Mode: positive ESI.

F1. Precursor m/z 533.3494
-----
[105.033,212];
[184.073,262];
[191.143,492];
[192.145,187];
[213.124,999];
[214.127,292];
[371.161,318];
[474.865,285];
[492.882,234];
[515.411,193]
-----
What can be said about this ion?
Not annotated. RT 1176 s.

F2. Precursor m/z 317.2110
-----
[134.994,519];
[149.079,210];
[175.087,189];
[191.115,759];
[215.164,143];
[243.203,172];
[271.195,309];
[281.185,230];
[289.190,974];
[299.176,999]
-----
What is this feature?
Composition C20H29O3+; not identified further. A better scan would help confirm this. Much of the strong signal is not assigned to this ion. RT 1262 s.

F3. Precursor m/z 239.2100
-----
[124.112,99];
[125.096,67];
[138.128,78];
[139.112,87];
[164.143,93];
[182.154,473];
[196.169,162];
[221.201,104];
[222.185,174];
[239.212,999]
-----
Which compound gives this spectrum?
C14H27N2O+; most likely C14H26N2O as [M+H]+. No structure assigned. RT 1299 s.
Assigned peaks: 239.212 = precursor; 222.185 = C14H24NO+ loss of NH3; 221.201 = C14H25N2+ loss of H2O; 196.169 = C12H22NO+ loss of C2H5N; 182.154 = C11H20NO+ loss of C3H7N; 164.143 = C11H18N+ loss of C3H9NO; 139.112 = C9H15O+; 138.128 = C9H16N+; 125.096 = C8H13O+; 124.112 = C8H14N+

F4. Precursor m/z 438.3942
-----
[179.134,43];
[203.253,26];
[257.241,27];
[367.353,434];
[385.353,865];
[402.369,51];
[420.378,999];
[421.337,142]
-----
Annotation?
Tentative composition C27H52NO3+. RT 1271 s.

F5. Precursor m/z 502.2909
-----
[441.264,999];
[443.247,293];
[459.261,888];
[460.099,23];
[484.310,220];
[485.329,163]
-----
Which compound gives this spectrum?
Composition C23H46NNaO7P+; not identified further. A better scan would help confirm this. Much of the strong signal is not assigned to this ion. RT 1311 s.

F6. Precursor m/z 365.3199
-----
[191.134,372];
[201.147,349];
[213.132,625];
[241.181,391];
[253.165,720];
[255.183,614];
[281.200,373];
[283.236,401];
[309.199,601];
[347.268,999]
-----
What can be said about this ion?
Tentative composition C27H41+. A better scan would help confirm this. Much of the strong signal is not assigned to this ion. RT 1239 s.

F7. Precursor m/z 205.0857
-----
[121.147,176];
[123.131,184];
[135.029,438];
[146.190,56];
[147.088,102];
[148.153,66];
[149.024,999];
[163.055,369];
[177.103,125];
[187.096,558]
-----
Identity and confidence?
Tentative composition C12H13O3+. A better scan would help confirm this. Much of the strong signal is not assigned to this ion. RT 1273 s.

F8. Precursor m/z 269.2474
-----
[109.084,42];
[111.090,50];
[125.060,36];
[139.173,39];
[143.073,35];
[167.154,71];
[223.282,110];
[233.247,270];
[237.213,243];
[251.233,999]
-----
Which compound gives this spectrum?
Tentative composition C17H33O2+. RT 1349 s.

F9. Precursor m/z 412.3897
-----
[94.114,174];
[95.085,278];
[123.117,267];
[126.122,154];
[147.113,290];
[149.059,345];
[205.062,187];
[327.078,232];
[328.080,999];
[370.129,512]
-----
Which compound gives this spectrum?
By mass alone: 147.113 C6H15N2O2+, 123.117 C9H15+, 95.085 C7H11+. RT 1303 s.

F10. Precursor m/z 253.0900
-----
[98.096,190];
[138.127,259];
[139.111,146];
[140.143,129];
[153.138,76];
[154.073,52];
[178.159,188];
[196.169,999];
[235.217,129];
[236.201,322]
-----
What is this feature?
By mass alone: 139.111 C9H15O+. RT 1233 s.

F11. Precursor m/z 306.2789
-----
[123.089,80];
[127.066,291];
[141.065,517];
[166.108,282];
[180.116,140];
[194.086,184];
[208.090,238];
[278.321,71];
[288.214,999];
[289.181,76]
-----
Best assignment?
Tentative composition C20H36NO+. Much of the strong signal is not assigned to this ion. RT 1347 s.

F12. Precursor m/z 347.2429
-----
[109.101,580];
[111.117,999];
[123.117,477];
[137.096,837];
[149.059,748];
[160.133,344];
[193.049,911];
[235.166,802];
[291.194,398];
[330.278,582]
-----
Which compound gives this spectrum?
By mass alone: 123.117 C9H15+, 111.117 C8H15+, 109.101 C8H13+. RT 1229 s.

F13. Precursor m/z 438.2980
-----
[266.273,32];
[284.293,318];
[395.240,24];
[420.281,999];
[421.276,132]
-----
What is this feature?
Composition C21H45NO6P+; not identified further. A better scan would help confirm this. Much of the strong signal is not assigned to this ion. RT 1345 s.

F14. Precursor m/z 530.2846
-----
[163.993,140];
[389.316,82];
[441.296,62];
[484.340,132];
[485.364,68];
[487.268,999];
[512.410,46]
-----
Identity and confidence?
Composition C24H46NNaO8P+; not identified further. A better scan would help confirm this. RT 1306 s.

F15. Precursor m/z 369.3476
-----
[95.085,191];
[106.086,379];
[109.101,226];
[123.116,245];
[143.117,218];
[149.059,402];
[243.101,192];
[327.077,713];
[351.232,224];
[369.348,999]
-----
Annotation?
Tentative composition C22H45N2O2+. This ion alone may not settle the call. RT 1182 s.
Assigned peaks: 369.348 = precursor; 143.117 = C7H15N2O+; 123.116 = C9H15+; 109.101 = C8H13+; 106.086 = C4H12NO2+; 95.085 = C7H11+

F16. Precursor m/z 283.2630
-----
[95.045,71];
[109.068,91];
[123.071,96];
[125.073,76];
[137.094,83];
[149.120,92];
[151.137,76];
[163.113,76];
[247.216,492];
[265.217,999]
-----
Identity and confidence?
Tentative composition C18H35O2+. Much of the strong signal is not assigned to this ion. RT 1342 s.

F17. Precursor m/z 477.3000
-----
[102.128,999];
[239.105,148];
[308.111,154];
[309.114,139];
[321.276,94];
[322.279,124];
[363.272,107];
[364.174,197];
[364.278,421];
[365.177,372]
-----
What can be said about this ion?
By mass alone: 102.128 C6H16N+. RT 1223 s.

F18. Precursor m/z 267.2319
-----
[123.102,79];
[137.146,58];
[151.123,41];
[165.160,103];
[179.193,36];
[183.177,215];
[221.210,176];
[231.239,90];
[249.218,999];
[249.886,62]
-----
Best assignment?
Composition C17H31O2+; not identified further. A better scan would help confirm this. RT 1266 s.

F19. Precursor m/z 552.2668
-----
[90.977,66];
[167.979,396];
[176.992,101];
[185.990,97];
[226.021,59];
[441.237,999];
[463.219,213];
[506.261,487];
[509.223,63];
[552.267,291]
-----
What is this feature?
Ranked ion formulas (unconfirmed): C28H39N3NaO7+ (84% of fragment height). Losses from the precursor: CH2O2 to 506.261. RT 1315 s.

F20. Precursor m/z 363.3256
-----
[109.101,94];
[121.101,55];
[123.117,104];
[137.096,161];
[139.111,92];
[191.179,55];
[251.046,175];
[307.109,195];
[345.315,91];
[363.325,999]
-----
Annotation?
Tentative composition C24H43O2+. RT 1297 s.
Assigned peaks: 363.325 = precursor; 345.315 = C24H41O+ loss of H2O; 191.179 = C14H23+; 139.111 = C9H15O+; 137.096 = C9H13O+; 123.117 = C9H15+; 121.101 = C9H13+; 109.101 = C8H13+

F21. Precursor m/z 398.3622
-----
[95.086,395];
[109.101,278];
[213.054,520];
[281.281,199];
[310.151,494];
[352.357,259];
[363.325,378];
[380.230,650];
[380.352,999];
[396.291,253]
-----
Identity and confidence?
Composition C24H48NO3+; not identified further. RT 1300 s.

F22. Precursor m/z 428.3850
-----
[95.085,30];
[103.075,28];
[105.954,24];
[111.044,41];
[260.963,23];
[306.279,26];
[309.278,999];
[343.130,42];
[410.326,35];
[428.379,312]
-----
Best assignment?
Ranked ion formulas (unconfirmed): C24H50N3O3+ (52% of fragment height). RT 1288 s.

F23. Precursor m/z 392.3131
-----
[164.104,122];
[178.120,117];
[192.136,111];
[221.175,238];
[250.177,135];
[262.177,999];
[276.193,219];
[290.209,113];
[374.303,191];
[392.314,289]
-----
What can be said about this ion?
Ranked ion formulas (unconfirmed): C22H43NNaO3+ (93% of fragment height). Losses from the precursor: H2O to 374.303. RT 1311 s.

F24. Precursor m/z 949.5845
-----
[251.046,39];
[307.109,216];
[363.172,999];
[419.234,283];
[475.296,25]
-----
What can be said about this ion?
Tentative composition C56H87O8P2+. RT 1250 s.
Structure candidates for C28H43O4P [2M+H]+, most likely first: bis(2,4-ditert-butylphenyl) hydrogen phosphate, CC(C)(C)c1ccc(OP(=O)(O)Oc2ccc(C(C)(C)C)cc2C(C)(C)C)c(C(C)(C)C)c1 (0.30); bis(2,6-ditert-butylphenyl) hydrogen phosphate, CC(C)(C)c1cccc(C(C)(C)C)c1OP(=O)(O)Oc1c(C(C)(C)C)cccc1C(C)(C)C (0.06); bis(2,3-ditert-butylphenyl) hydrogen phosphate, CC(C)(C)c1cccc(OP(=O)(O)Oc2cccc(C(C)(C)C)c2C(C)(C)C)c1C(C)(C)C (0.03); other (0.61)
Assigned peaks: 419.234 = C24H36O4P+; 363.172 = C20H28O4P+; 307.109 = C16H20O4P+

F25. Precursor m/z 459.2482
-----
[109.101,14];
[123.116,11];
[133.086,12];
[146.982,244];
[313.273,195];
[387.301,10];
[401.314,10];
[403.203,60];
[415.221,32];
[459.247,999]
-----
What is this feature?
C21H41NaO7P+; most likely C21H41O7P as [M+Na]+. No structure assigned. Likely class: Glycerophospholipids. RT 1216 s.
Structure candidates for C21H41O7P [M+Na]+, most likely first: C=COP(=O)(O)OCC(O)COC(=O)CCCCCCCCCCCCCCC (0.25); CCCCCCCCCCCCCCCC(=O)OCC(O)COP1(=O)OCCO1 (in silico) (0.10); other (0.65)
Assigned peaks: 459.247 = precursor; 415.221 = C19H37NaO6P+ loss of C2H4O; 313.273 = C19H37O3+; 146.982 = C2H5NaO4P+; 133.086 = C6H13O3+; 123.116 = C9H15+; 109.101 = C8H13+

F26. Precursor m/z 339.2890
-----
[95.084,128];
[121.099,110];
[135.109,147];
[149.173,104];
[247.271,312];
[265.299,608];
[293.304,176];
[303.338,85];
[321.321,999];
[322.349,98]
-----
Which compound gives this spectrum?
Composition C21H39O3+; not identified further. A better scan would help confirm this. Much of the strong signal is not assigned to this ion. RT 1250 s.

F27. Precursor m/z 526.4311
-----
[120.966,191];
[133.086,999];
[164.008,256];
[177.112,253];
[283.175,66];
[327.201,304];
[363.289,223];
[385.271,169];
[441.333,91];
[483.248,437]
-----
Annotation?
Tentative composition C27H60NO8+. RT 1230 s.
Structure candidates for C27H56O8 [M+NH4]+, most likely first: CCCCCCCCCCCCCOCCOCCOCCOCCOCCOCCOCCO (0.34); CC(C)CCCCCCCCCCOCCOCCOCCOCCOCCOCCOCCO (0.08); other (0.58)
Assigned peaks: 327.201 = C14H31O8+; 283.175 = C12H27O7+

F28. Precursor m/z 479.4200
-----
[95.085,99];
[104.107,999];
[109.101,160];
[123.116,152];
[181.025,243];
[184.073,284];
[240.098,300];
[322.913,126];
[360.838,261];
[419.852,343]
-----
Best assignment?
Tentative composition C29H55N2O3+. RT 1282 s.

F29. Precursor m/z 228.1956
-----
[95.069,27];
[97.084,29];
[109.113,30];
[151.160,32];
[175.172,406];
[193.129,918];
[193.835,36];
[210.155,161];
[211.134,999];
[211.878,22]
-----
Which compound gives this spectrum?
Composition C13H26NO2+; not identified further. A better scan would help confirm this. Much of the strong signal is not assigned to this ion. RT 1323 s.

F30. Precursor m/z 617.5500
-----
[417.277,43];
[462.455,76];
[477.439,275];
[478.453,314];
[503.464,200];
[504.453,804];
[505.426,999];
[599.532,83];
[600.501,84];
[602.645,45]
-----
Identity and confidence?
Ranked ion formulas (unconfirmed): C40H73O4+ (29% of fragment height). RT 1216 s.

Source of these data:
Organism: Homo sapiens
Instrument: LTQ Orbitrap Velos
Extract: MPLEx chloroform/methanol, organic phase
Treatment: icMERS-CoV infection
Material: primary human airway epithelial cells
Method: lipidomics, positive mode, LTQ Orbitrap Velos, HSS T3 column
Time: 0 h
Data set: Primary human airway epithelial cells lipidome response to an icMERS coronavirus
